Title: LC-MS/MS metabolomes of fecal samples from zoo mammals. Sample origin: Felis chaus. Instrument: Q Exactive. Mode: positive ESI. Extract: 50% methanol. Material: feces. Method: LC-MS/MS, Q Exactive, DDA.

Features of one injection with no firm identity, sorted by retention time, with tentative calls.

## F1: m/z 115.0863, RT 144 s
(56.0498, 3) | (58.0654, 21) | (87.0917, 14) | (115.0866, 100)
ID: Tentatively 1,3-Dimethyl-2-imidazolidinone, CN1CCN(C)C1=O (C5H10N2O, [M+H]+). Estimated probability 0.68.
Candidates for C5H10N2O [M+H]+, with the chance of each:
- 1,3-Dimethyl-2-imidazolidinone, CN1CCN(C)C1=O (68%)
- 1-methylpiperazin-2-one, CN1CCNCC1=O (7%)
- not listed (25%)
Peak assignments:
- m/z 115.0866 C5H11N2O+ (precursor)
- m/z 87.0917 C4H11N2+ (CO lost)
- m/z 58.0654 C3H8N+ (C2H3NO lost)
- m/z 56.0498 C3H6N+ (C2H5NO lost)

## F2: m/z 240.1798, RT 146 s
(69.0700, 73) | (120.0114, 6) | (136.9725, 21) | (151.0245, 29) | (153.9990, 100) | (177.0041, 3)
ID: Tentative composition C10H26NO5+. A better scan would help confirm this. Much of the strong signal is not assigned to this ion.

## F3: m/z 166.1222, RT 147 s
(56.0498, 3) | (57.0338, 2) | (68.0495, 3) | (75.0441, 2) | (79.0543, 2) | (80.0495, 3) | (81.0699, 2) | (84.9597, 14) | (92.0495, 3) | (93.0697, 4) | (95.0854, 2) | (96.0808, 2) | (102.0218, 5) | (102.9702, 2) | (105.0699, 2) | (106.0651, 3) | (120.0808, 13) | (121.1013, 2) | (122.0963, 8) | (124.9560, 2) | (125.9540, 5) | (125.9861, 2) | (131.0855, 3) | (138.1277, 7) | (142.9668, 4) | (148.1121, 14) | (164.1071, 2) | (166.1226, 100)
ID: Tentative composition C10H16NO+. Estimated probability 0.86.
Peak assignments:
- m/z 166.1226 C10H16NO+ (precursor)
- m/z 148.1121 C10H14N+ (H2O lost)
- m/z 138.1277 C9H16N+ (CO lost)
- m/z 131.0855 C10H11+ (H2O + NH3 lost)
- m/z 122.0963 C8H12N+ (C2H4O lost)
- m/z 121.1013 C9H13+ (CH3NO lost)
- m/z 120.0808 C8H10N+ (C2H6O lost)
- m/z 106.0651 C7H8N+ (C3H8O lost)
- m/z 105.0699 C8H9+ (C2H7NO lost)
- m/z 96.0808 C6H10N+ (C4H6O lost)
- m/z 95.0854 C7H11+ (C3H5NO lost)
- m/z 93.0697 C7H9+ (C3H7NO lost)
- m/z 92.0495 C6H6N+ (C4H10O lost)
- m/z 81.0699 C6H9+ (C4H7NO lost)
- m/z 80.0495 C5H6N+ (C5H10O lost)
- m/z 79.0543 C6H7+ (C4H9NO lost)
- m/z 68.0495 C4H6N+ (C6H10O lost)
- m/z 57.0338 C3H5O+ (C7H11N lost)
- m/z 56.0498 C3H6N+ (C7H10O lost)

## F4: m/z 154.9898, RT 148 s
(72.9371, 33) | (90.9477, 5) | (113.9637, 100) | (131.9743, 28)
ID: Likely inorganic or metal-containing ion. Estimated probability 0.80.

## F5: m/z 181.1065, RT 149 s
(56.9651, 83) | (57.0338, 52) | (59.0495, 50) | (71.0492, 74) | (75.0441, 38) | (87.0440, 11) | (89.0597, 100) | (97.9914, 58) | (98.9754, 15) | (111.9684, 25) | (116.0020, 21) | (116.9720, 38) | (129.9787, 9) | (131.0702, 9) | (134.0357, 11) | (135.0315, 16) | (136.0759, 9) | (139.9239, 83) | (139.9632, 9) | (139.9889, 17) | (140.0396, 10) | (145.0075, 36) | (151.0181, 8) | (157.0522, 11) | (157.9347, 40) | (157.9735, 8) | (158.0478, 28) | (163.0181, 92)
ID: Ion C7H17O5+, likely [M+H]+ of C7H16O5; structure open. Much of the strong signal is not assigned to this ion.

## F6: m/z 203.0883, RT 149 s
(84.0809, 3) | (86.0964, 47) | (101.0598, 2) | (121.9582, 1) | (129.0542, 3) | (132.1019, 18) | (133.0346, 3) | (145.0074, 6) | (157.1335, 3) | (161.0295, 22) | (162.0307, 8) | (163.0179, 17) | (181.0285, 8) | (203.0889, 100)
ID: By mass alone: 129.0542 C6H9O3+.

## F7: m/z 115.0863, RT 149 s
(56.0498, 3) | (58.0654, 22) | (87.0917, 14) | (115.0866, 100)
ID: Tentatively 1,3-Dimethyl-2-imidazolidinone, CN1CCN(C)C1=O (C5H10N2O, [M+H]+). Estimated probability 0.68.
Candidates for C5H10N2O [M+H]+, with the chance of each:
- 1,3-Dimethyl-2-imidazolidinone, CN1CCN(C)C1=O (68%)
- 1-methylpiperazin-2-one, CN1CCNCC1=O (7%)
- not listed (25%)
Peak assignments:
- m/z 115.0866 C5H11N2O+ (precursor)
- m/z 87.0917 C4H11N2+ (CO lost)
- m/z 58.0654 C3H8N+ (C2H3NO lost)
- m/z 56.0498 C3H6N+ (C2H5NO lost)

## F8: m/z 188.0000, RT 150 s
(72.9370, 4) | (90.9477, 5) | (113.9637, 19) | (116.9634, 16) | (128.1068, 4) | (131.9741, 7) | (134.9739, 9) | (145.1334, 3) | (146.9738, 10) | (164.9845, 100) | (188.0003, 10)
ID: Likely inorganic or metal-containing ion. Estimated probability 0.80.

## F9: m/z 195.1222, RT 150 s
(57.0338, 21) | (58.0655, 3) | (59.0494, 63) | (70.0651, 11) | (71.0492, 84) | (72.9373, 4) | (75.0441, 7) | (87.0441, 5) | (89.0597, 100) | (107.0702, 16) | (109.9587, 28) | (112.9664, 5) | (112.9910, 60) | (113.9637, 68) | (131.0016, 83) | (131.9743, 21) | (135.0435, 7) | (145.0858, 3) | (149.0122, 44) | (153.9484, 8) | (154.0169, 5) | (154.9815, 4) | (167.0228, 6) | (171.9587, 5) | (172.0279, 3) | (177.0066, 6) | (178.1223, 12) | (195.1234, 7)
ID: By mass alone: 107.0702 C4H11O3+, 89.0597 C4H9O2+, 75.0441 C3H7O2+, 70.0651 C4H8N+, 59.0494 C3H7O+. Commonly read as 89.0597 (polyethylene glycol unit), though other structures fit.

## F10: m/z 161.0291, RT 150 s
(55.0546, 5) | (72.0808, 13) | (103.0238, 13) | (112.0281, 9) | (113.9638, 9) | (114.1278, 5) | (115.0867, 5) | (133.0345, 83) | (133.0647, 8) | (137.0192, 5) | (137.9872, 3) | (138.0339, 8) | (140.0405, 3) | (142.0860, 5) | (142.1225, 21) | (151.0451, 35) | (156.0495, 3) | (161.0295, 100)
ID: Mass differences fit CO to 133.0345.

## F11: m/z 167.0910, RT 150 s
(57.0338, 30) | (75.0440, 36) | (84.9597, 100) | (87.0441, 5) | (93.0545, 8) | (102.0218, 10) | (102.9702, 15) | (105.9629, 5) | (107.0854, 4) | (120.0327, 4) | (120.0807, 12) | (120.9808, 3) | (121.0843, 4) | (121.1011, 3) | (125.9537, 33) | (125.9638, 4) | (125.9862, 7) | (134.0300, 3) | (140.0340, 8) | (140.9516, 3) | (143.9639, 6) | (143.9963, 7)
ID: By mass alone: 93.0545 C3H9O3+, 75.0440 C3H7O2+.

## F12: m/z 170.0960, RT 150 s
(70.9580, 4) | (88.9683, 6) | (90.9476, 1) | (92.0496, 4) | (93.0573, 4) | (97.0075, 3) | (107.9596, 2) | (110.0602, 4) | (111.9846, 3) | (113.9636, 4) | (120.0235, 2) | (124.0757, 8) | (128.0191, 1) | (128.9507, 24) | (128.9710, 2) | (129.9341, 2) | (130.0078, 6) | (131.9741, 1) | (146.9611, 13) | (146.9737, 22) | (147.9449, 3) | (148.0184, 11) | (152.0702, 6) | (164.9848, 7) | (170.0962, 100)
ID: Tentative composition C12H12N+.

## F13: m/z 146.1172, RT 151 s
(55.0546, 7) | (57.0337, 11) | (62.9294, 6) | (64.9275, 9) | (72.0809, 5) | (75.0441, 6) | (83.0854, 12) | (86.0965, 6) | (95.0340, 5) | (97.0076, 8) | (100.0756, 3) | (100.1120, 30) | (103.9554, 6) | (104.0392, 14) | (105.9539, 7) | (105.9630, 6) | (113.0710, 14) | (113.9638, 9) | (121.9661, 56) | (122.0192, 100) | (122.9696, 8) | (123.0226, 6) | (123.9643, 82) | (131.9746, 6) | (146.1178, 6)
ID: Tentative composition C7H16NO2+. Much of the strong signal is not assigned to this ion.

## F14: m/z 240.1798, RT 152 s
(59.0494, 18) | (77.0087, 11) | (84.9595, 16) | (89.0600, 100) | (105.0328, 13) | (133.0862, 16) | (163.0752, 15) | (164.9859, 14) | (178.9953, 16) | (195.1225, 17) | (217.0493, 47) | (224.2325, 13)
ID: Composition C10H26NO5+; not identified further. A better scan would help confirm this.

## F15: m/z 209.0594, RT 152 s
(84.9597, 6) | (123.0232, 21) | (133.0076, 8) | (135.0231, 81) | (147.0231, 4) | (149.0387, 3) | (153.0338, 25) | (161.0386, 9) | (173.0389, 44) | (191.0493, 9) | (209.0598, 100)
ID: Candidate ion formulas, none certain: C14H9O2+ (score 0.87, explains 71%). Mass differences fit H2O to 191.0493, 2 H2O to 173.0389.

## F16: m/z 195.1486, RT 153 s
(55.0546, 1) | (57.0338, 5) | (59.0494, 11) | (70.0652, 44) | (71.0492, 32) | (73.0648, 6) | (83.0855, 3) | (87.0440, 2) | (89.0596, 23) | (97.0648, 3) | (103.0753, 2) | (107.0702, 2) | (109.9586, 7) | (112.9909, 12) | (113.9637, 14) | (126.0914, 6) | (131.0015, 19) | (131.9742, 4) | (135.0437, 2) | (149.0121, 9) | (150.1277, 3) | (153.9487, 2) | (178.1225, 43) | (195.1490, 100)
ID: Tentative composition C11H19N2O+. The call may need more than this one scan. Estimated probability 0.83.
Peak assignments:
- m/z 195.1490 C11H19N2O+ (precursor)
- m/z 178.1225 C11H16NO+ (NH3 lost)
- m/z 150.1277 C10H16N+ (CH3NO lost)
- m/z 126.0914 C7H12NO+ (C4H7N lost)
- m/z 97.0648 C6H9O+ (C5H10N2 lost)
- m/z 83.0855 C6H11+ (C5H8N2O lost)
- m/z 73.0648 C4H9O+ (C7H10N2 lost)
- m/z 71.0492 C4H7O+ (C7H12N2 lost)
- m/z 70.0652 C4H8N+ (C7H11NO lost)
- m/z 59.0494 C3H7O+ (C8H12N2 lost)
- m/z 57.0338 C3H5O+ (C8H14N2 lost)

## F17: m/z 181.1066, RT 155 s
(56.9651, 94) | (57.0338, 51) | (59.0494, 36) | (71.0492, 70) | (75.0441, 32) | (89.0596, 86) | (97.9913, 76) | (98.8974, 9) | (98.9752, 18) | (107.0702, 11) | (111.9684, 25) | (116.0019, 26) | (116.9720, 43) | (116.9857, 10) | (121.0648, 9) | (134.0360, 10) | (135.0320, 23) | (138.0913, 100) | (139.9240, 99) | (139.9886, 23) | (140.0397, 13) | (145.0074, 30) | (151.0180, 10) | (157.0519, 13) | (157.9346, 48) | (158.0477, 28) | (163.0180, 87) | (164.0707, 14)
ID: Ion C7H17O5+, likely [M+H]+ of C7H16O5; structure open. Much of the strong signal is not assigned to this ion.

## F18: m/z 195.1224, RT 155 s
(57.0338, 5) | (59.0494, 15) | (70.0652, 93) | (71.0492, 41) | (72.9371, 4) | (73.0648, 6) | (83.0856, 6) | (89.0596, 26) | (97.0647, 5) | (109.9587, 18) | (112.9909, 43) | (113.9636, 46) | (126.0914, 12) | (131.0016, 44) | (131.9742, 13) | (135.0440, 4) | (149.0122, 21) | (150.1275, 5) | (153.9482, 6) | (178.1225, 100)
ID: By mass alone: 126.0914 C7H12NO+, 89.0596 C4H9O2+, 73.0648 C4H9O+, 70.0652 C4H8N+, 59.0494 C3H7O+. Commonly read as 89.0596 (polyethylene glycol unit), 70.0652 (proline immonium), though other structures fit.

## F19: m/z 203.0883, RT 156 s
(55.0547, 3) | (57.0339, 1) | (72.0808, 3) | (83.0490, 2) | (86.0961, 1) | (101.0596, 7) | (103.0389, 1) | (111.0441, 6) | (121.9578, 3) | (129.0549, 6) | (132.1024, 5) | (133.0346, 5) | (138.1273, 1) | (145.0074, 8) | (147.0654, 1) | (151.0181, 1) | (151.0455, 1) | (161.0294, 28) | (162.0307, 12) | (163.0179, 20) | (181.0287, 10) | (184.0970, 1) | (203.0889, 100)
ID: Tentative composition C7H16NaO5+. This ion alone may not settle the call.
